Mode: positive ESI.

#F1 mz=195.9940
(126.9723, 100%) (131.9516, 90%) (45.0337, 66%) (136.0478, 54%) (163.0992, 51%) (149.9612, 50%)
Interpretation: Likely inorganic or metal-containing ion. This scan alone may not settle the call. Retention 2.5 min. Energy setting: 30.

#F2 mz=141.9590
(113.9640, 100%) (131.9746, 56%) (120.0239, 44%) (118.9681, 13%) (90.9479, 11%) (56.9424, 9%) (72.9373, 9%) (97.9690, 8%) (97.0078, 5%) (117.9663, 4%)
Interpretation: Likely inorganic or metal-containing ion. Retention 2.5 min. Energy setting: 30.

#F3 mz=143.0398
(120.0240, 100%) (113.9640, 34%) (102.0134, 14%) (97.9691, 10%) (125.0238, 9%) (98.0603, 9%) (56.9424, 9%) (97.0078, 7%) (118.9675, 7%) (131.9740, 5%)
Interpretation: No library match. Formula: undetermined. Fragments with one fitting formula: 98.0603 C5H8NO+. The spectrum may be mixed. Retention 2.5 min. Energy setting: 30.

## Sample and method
Acquired on: Thermo Orbitrap Exploris 120
Study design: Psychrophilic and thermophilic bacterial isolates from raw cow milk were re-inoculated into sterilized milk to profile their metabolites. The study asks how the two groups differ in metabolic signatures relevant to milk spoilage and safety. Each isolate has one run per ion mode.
Method: positive ion mode
Group: thermophile
Treatment: thermophilic isolate inoculated, 55 C for 48 hours
Strain: isolate GR1
Material: sterilized milk culture
Dataset: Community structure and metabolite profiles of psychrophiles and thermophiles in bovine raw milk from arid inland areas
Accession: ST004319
